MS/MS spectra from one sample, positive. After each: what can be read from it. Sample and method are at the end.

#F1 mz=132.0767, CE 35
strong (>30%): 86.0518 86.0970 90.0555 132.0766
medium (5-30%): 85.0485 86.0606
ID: Fragments with one fitting formula: 90.0555 C3H8NO2+, 86.0606 C4H8NO+. No formula scored well. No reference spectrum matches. tR 9.0 min.

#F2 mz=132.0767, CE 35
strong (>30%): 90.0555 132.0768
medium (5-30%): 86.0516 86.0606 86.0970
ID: Tentatively Creatine, CN(CC(=O)O)C(=N)N (C4H9N3O2, [M+H]+). tR 8.7 min.
Candidates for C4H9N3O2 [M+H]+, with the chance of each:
  Creatine, CN(CC(=O)O)C(=N)N (0.68)
  something else (0.32)

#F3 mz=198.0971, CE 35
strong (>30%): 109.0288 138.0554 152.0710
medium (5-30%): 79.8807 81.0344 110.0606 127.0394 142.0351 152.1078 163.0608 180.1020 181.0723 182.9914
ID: Precursor loses H2O + NH3 to 163.0608, C4H8 to 142.0351. [M+NH4]+ of C6H12O6; probably myo-Inositol, OC1C(O)C(O)C(O)C(O)C1O or a near isomer. tR 9.0 min.
Candidates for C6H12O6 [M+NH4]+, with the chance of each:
  myo-Inositol, OC1C(O)C(O)C(O)C(O)C1O (0.85)
  something else (0.15)

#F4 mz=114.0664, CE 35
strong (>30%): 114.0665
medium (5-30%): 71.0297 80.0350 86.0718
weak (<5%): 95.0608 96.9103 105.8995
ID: Precursor loses CO to 86.0718. C4H8N3O+; most likely C4H7N3O as [M+H]+. No structure assigned. tR 8.5 min.

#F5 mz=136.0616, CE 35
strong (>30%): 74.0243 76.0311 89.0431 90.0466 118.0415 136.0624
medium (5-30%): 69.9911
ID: Best ion formula, uncertain: C5H6N5+. Much of the strong signal is not assigned to this ion. The spectrum may be mixed. tR 8.5 min.

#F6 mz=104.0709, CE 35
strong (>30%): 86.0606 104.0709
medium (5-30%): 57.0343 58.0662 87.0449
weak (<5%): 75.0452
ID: Precursor loses NH3 to 87.0449, H2O to 86.0606. Tentatively 3-aminoisobutanoic acid, CC(CN)C(=O)O (C4H9NO2, [M+H]+). tR 8.9 min.
Candidates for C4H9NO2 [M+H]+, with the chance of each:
  3-aminoisobutanoic acid, CC(CN)C(=O)O (0.62)
  something else (0.38)

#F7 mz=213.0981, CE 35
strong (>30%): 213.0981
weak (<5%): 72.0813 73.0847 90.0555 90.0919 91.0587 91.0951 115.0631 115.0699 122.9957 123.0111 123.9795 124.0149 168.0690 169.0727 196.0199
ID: Composition C7H18NO4S+; not identified further. Class: Organic sulfonic acids and derivatives. The selected precursor is its M+1 isotope peak. tR 8.7 min.

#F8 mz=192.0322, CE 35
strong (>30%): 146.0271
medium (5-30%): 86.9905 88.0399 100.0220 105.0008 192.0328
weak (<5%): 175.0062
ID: Precursor loses CH2O2 to 146.0271. Tentatively 2-methyl-1,3-thiazolidine-2,4-dicarboxylic acid, CC1(C(=O)O)NC(C(=O)O)CS1 (C6H9NO4S, [M+H]+). tR 8.5 min.
Candidates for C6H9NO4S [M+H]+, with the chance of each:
  2-methyl-1,3-thiazolidine-2,4-dicarboxylic acid, CC1(C(=O)O)NC(C(=O)O)CS1 (0.50)
  2-(carboxymethyl)-1,3-thiazolidine-4-carboxylic acid, O=C(O)CC1NC(C(=O)O)CS1 (0.08)
  2-methyl-1,3-thiazolidine-2,5-dicarboxylic acid, CC1(C(=O)O)NCC(C(=O)O)S1 (0.05)
  thiomorpholine-3,5-dicarboxylic acid, O=C(O)C1CSCC(C(=O)O)N1 (0.04)
  something else (0.33)

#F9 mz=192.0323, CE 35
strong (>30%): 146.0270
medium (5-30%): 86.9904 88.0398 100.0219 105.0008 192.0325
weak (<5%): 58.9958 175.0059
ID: Precursor loses CH2O2 to 146.0270. Tentatively 2-methyl-1,3-thiazolidine-2,4-dicarboxylic acid, CC1(C(=O)O)NC(C(=O)O)CS1 (C6H9NO4S, [M+H]+). Class: Carboxylic acids and derivatives. tR 8.9 min.
Candidates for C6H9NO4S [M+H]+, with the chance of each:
  2-methyl-1,3-thiazolidine-2,4-dicarboxylic acid, CC1(C(=O)O)NC(C(=O)O)CS1 (0.50)
  2-(carboxymethyl)-1,3-thiazolidine-4-carboxylic acid, O=C(O)CC1NC(C(=O)O)CS1 (0.08)
  2-methyl-1,3-thiazolidine-2,5-dicarboxylic acid, CC1(C(=O)O)NCC(C(=O)O)S1 (0.05)
  thiomorpholine-3,5-dicarboxylic acid, O=C(O)C1CSCC(C(=O)O)N1 (0.04)
  something else (0.33)

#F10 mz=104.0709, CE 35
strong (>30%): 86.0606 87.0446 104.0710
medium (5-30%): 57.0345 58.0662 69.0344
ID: Precursor loses NH3 to 87.0446, H2O to 86.0606, H2O + NH3 to 69.0344. Peaks explained: 87.0446 C4H7O2+, 86.0606 C4H8NO+, 57.0345 C3H5O+. Likely gamma-Aminobutyric acid, NCCCC(=O)O (C4H9NO2, [M+H]+). tR 8.4 min.
Candidates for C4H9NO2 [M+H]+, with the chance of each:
  gamma-Aminobutyric acid, NCCCC(=O)O (0.73)
  something else (0.27)

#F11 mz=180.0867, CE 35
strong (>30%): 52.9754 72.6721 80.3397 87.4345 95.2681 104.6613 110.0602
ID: Composition C6H14NO5+; not identified further. This scan alone may not settle the call. Much of the strong signal is not assigned to this ion. The spectrum may be mixed. tR 9.1 min.

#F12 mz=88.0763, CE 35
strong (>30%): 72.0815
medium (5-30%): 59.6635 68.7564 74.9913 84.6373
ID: Best ion formula, uncertain: C4H10NO+. tR 8.9 min.

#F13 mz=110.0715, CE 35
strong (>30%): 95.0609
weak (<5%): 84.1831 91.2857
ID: Best ion formula, uncertain: C5H8N3+. This scan alone may not settle the call. tR 8.5 min.

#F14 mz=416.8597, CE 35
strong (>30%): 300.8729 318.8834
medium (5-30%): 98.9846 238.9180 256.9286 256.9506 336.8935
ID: Reads as inorganic or metal-containing ion. tR 9.1 min.

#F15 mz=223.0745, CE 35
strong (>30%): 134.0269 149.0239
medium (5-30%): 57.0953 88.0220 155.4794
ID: Assigned ions: 134.0269 C4H8NO2S+, 88.0220 C3H6NS+. Best structure, with high confidence: Cystathionine, NC(CCSCC(N)C(=O)O)C(=O)O (C7H14N2O4S, [M+H]+). tR 9.0 min.
Candidates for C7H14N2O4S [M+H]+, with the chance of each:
  Cystathionine, NC(CCSCC(N)C(=O)O)C(=O)O (0.91)
  something else (0.09)

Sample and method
Species: Mus musculus
Acquired on: Thermo Q Exactive Orbitrap
Preparation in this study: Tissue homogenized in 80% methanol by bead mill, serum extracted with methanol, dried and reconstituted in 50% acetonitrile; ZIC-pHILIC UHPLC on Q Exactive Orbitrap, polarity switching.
Genotype: wild type dam
Health: normal pregnancy (euglycemic)
Treatment: 13C-glucose infusion of dam for 3 hours
Time: embryonic day 10
Material: fetal brain
Title: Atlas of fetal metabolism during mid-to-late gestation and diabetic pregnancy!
